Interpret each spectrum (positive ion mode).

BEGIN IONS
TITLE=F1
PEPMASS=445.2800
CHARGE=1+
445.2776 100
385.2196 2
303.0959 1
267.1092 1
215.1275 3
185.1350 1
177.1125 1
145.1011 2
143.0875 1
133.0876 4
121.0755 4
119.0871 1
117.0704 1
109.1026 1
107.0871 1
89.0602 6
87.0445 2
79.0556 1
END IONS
Small ions: 145.1011 C11H13+, 121.0755 C7H9N2+, 117.0704 C9H9+, 89.0602 C4H9O2+, 87.0445 C4H7O2+. Often a marker: 89.0602 (polyethylene glycol unit); isomers are possible. Eluted at 219 s.

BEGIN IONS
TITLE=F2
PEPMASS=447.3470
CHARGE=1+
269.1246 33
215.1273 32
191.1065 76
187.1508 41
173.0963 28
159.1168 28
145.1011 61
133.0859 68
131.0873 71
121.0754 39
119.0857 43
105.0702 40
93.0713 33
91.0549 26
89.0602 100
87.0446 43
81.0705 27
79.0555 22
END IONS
Small ions: 159.1168 C12H15+, 145.1011 C11H13+, 119.0857 C9H11+, 105.0702 C8H9+, 91.0549 C7H7+, 89.0602 C4H9O2+, 87.0446 C4H7O2+, 81.0705 C6H9+. Often a marker: 91.0549 (benzyl or tropylium), 89.0602 (polyethylene glycol unit); isomers are possible. Eluted at 220 s.

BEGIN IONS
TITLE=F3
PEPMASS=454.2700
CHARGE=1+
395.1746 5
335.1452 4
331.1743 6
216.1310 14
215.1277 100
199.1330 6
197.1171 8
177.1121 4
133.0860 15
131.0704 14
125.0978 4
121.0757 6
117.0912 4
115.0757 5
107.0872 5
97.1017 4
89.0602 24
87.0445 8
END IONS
Small ions: 121.0757 C7H9N2+, 115.0757 C6H11O2+, 89.0602 C4H9O2+, 87.0445 C4H7O2+. Often a marker: 89.0602 (polyethylene glycol unit); isomers are possible. Eluted at 221 s.

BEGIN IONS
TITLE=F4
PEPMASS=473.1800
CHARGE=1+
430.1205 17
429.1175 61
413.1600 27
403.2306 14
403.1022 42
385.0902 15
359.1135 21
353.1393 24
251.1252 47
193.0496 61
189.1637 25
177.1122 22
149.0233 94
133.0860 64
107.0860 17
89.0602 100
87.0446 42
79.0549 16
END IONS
Tentative composition C20H34NaO9S+. Another ion of the same compound would help confirm this. Eluted at 222 s.
Fragment ions: 413.1600: C18H30NaO7S+ loss of C2H4O2; 359.1135: C14H24NaO7S+; 353.1393: C16H26NaO5S+; 251.1252: C12H20NaO4+; 193.0496: C10H9O4+; 189.1637: C14H21+; 149.0233: C8H5O3+; 107.0860: C8H11+; 89.0602: C4H9O2+; 87.0446: C4H7O2+; 79.0549: C6H7+

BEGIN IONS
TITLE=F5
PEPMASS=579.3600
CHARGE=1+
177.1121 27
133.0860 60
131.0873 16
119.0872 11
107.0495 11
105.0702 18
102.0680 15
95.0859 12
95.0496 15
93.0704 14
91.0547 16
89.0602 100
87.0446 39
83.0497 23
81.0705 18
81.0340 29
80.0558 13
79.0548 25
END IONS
Small ions: 107.0495 C7H7O+, 105.0702 C8H9+, 95.0859 C7H11+, 95.0496 C6H7O+, 93.0704 C7H9+, 91.0547 C7H7+, 89.0602 C4H9O2+, 87.0446 C4H7O2+, 83.0497 C5H7O+, 81.0705 C6H9+, 81.0340 C5H5O+, 79.0548 C6H7+. Often a marker: 91.0547 (benzyl or tropylium), 89.0602 (polyethylene glycol unit); isomers are possible. Eluted at 222 s.

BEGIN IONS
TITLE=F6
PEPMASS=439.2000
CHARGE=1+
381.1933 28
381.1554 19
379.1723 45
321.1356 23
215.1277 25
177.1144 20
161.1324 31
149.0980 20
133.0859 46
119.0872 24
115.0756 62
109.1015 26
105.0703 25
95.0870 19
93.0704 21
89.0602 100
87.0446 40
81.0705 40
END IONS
Small ions: 161.1324 C12H17+, 115.0756 C6H11O2+, 109.1015 C8H13+, 105.0703 C8H9+, 93.0704 C7H9+, 89.0602 C4H9O2+, 87.0446 C4H7O2+, 81.0705 C6H9+. Often a marker: 89.0602 (polyethylene glycol unit); isomers are possible. Eluted at 222 s.

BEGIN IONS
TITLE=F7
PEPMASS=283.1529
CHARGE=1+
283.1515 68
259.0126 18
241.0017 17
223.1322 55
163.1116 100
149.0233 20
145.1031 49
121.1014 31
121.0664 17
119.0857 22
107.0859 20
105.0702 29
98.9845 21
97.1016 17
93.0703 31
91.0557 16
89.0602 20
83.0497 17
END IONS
Precursor loses C2H4O2 to 223.1322, C6H10O5 to 121.1014. Small ions: 121.1014 C9H13+, 119.0857 C9H11+, 107.0859 C8H11+, 105.0702 C8H9+, 97.1016 C7H13+, 93.0703 C7H9+, 89.0602 C4H9O2+, 83.0497 C5H7O+. Often a marker: 89.0602 (polyethylene glycol unit); isomers are possible. Eluted at 223 s.

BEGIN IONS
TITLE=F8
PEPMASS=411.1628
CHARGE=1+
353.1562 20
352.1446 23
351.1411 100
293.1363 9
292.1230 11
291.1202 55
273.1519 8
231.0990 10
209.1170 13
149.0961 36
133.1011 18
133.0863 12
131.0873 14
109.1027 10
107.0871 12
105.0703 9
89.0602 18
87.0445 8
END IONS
Precursor loses C2H4O2 to 351.1411, C6H12O6 to 231.0990. Small ions: 105.0703 C8H9+, 89.0602 C4H9O2+, 87.0445 C4H7O2+. Often a marker: 89.0602 (polyethylene glycol unit); isomers are possible. Eluted at 223 s.

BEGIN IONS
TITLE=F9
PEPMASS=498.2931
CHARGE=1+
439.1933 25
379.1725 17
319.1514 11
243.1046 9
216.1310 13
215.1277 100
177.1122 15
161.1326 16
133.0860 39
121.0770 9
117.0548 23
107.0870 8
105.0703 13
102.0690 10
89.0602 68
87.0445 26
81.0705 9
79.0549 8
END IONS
Likely formula C22H40O11 ([M+NH4]+, ion C22H44NO11+). Eluted at 223 s.
Fragment ions: 215.1277: C11H19O4+; 161.1326: C12H17+; 117.0548: C5H9O3+; 105.0703: C8H9+; 89.0602: C4H9O2+; 87.0445: C4H7O2+; 81.0705: C6H9+; 79.0549: C6H7+

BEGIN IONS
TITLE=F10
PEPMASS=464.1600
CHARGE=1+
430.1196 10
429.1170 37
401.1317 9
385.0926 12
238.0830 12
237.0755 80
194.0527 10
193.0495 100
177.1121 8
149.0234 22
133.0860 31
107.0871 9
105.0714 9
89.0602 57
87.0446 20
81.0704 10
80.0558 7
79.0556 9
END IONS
Small ions: 89.0602 C4H9O2+, 87.0446 C4H7O2+, 81.0704 C6H9+. Often a marker: 89.0602 (polyethylene glycol unit); isomers are possible. Eluted at 225 s.

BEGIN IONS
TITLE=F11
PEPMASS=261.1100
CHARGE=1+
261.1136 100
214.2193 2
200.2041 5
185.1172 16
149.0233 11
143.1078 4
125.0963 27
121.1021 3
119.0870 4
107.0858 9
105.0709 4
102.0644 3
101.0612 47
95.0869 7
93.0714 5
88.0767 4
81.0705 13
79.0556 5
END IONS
Small ions: 143.1078 C8H15O2+, 125.0963 C8H13O+, 121.1021 C9H13+, 107.0858 C8H11+, 81.0705 C6H9+. Eluted at 225 s.

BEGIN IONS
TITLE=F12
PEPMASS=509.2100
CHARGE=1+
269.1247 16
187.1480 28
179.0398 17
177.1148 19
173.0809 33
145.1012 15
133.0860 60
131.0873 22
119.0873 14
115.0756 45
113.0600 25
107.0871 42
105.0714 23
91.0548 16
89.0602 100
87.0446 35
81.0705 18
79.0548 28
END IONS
Small ions: 145.1012 C11H13+, 115.0756 C6H11O2+, 113.0600 C6H9O2+, 91.0548 C7H7+, 89.0602 C4H9O2+, 87.0446 C4H7O2+, 81.0705 C6H9+, 79.0548 C6H7+. Often a marker: 91.0548 (benzyl or tropylium), 89.0602 (polyethylene glycol unit); isomers are possible. Eluted at 226 s.

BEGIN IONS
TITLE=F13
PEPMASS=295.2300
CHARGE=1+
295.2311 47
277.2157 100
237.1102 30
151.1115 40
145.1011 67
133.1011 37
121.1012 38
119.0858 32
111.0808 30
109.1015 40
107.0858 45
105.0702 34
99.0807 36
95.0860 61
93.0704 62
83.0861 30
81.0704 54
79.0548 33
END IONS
Small ions: 95.0860 C7H11+, 93.0704 C7H9+, 83.0861 C6H11+, 81.0704 C6H9+, 79.0548 C6H7+. Eluted at 226 s.

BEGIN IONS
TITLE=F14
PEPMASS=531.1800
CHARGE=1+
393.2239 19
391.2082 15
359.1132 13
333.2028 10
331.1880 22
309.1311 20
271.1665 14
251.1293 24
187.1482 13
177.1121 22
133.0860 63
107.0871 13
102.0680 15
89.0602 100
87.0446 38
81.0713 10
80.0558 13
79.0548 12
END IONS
Small ions: 89.0602 C4H9O2+, 87.0446 C4H7O2+, 79.0548 C6H7+. Often a marker: 89.0602 (polyethylene glycol unit); isomers are possible. Eluted at 227 s.

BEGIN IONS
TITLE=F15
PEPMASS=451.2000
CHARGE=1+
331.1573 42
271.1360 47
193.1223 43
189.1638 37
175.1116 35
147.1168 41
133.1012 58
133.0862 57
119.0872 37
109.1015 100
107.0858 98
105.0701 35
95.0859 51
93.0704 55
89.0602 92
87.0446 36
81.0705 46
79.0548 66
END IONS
Tentative composition C20H35O9S+. Eluted at 227 s.
Fragment ions: 331.1573: C16H27O5S+; 271.1360: C14H23O3S+; 193.1223: C12H17O2+; 189.1638: C14H21+; 175.1116: C12H15O+; 147.1168: C11H15+; 109.1015: C8H13+; 107.0858: C8H11+; 105.0701: C8H9+; 95.0859: C7H11+; 93.0704: C7H9+; 89.0602: C4H9O2+; 87.0446: C4H7O2+; 81.0705: C6H9+; 79.0548: C6H7+

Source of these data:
Organism or sample type: Homo sapiens
MS platform: Q Exactive
Preparation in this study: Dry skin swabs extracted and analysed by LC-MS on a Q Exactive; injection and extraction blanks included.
Material: skin swab, left hip (dry swab)
Time: 4 days since placement
Clinical group: pre rupture
Title: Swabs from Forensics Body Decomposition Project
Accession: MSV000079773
